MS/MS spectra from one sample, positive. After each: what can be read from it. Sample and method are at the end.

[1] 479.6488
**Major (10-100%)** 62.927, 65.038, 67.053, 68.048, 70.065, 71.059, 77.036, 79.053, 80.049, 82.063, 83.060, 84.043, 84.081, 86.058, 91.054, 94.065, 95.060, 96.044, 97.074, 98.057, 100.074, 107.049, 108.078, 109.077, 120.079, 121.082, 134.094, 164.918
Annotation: Likely inorganic or metal-containing ion. A better scan would help confirm this. Elutes at 1.0 min.

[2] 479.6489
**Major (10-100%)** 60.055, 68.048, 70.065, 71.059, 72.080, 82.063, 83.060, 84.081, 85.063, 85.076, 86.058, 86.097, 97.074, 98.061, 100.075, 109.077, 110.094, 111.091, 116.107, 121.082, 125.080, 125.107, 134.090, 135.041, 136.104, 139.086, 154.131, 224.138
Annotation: Likely inorganic or metal-containing ion. A better scan would help confirm this. Elutes at 1.0 min.

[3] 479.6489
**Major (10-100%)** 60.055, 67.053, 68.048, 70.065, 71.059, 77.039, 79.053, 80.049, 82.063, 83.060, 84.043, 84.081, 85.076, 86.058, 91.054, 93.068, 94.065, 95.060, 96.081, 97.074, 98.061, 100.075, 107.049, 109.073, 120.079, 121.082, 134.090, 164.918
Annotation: Likely inorganic or metal-containing ion. A better scan would help confirm this. Elutes at 1.0 min.

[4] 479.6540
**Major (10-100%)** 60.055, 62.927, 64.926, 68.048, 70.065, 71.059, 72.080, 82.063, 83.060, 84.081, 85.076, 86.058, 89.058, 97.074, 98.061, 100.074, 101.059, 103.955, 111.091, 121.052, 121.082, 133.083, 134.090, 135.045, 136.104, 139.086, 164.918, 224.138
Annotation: Likely inorganic or metal-containing ion. A better scan would help confirm this. Elutes at 1.0 min.

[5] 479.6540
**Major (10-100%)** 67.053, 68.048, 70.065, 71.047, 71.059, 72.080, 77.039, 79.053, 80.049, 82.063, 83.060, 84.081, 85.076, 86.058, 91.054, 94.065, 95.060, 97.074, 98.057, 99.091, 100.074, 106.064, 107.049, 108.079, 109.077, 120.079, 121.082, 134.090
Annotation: Likely inorganic or metal-containing ion. A better scan would help confirm this. Elutes at 1.0 min.

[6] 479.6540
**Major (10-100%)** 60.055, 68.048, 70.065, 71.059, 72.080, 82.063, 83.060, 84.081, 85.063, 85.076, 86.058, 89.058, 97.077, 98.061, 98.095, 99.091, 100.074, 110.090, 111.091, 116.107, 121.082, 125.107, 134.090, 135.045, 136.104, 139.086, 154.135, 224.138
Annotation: Likely inorganic or metal-containing ion. A better scan would help confirm this. Elutes at 1.0 min.

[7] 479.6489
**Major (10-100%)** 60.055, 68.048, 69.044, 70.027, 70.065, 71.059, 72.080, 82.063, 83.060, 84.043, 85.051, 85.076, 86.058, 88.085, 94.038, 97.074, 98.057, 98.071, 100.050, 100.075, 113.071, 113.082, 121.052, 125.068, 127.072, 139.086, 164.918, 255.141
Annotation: Likely inorganic or metal-containing ion. A better scan would help confirm this. Elutes at 1.0 min.

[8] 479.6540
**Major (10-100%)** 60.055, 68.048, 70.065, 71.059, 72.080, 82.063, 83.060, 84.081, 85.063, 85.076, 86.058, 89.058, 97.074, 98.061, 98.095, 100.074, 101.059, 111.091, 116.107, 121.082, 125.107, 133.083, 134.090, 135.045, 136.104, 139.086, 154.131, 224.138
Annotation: Likely inorganic or metal-containing ion. A better scan would help confirm this. Elutes at 1.0 min.

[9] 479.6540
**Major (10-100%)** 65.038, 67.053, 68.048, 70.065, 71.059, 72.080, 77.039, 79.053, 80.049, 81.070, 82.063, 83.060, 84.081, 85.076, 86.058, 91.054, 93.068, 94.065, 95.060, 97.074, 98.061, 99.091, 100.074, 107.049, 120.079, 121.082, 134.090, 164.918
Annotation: Likely inorganic or metal-containing ion. A better scan would help confirm this. Elutes at 1.0 min.

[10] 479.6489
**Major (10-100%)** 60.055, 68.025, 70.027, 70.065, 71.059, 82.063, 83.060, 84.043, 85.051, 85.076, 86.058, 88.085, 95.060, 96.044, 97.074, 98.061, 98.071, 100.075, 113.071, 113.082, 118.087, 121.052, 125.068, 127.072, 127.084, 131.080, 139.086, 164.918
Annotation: Likely inorganic or metal-containing ion. A better scan would help confirm this. Elutes at 0.9 min.

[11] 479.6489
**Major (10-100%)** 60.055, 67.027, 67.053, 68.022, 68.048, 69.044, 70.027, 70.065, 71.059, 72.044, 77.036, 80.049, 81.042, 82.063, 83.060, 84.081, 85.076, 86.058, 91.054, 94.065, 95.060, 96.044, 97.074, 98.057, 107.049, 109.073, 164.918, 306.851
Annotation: Likely inorganic or metal-containing ion. A better scan would help confirm this. Elutes at 0.9 min.

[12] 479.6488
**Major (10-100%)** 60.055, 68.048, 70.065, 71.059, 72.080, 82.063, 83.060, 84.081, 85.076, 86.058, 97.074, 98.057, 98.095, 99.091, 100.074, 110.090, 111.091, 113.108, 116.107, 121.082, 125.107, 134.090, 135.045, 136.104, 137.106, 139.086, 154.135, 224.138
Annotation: Likely inorganic or metal-containing ion. A better scan would help confirm this. Elutes at 1.0 min.

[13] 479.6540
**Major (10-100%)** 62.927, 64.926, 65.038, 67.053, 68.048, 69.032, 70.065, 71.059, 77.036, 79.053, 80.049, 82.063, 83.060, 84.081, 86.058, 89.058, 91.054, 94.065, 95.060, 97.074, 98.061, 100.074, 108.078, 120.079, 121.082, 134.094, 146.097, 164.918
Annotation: Likely inorganic or metal-containing ion. A better scan would help confirm this. Elutes at 1.0 min.

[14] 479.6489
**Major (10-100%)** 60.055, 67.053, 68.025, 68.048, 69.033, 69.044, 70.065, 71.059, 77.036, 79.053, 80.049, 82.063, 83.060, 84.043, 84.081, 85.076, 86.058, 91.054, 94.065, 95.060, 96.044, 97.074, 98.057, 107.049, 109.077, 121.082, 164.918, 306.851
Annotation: Likely inorganic or metal-containing ion. A better scan would help confirm this. Elutes at 1.0 min.

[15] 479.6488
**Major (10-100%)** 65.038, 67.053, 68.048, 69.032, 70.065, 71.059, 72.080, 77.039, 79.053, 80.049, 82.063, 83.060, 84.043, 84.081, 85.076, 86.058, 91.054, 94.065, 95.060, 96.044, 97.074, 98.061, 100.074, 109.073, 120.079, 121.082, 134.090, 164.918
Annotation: Likely inorganic or metal-containing ion. A better scan would help confirm this. Elutes at 1.0 min.

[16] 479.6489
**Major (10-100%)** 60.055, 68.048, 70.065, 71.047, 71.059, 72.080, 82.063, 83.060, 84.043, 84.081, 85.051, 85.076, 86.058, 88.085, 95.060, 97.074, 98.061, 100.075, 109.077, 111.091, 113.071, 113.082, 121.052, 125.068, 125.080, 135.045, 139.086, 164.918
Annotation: Likely inorganic or metal-containing ion. A better scan would help confirm this. Elutes at 1.0 min.

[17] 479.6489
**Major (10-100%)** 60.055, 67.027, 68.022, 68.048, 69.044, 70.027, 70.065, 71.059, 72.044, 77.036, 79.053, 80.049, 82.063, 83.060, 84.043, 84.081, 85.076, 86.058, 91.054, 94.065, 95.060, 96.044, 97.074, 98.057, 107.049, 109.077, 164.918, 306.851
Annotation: Likely inorganic or metal-containing ion. A better scan would help confirm this. Elutes at 1.0 min.

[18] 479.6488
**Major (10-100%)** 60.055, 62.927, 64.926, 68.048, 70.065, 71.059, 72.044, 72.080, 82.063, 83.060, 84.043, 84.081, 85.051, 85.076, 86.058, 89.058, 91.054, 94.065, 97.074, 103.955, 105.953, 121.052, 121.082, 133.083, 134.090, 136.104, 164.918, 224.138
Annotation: Likely inorganic or metal-containing ion. A better scan would help confirm this. Elutes at 1.0 min.

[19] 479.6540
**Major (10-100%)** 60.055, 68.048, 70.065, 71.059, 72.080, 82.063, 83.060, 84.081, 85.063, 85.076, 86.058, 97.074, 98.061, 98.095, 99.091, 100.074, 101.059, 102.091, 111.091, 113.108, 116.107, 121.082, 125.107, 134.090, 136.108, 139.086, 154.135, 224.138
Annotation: Likely inorganic or metal-containing ion. A better scan would help confirm this. Elutes at 1.0 min.

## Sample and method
Source given for the study: Water
This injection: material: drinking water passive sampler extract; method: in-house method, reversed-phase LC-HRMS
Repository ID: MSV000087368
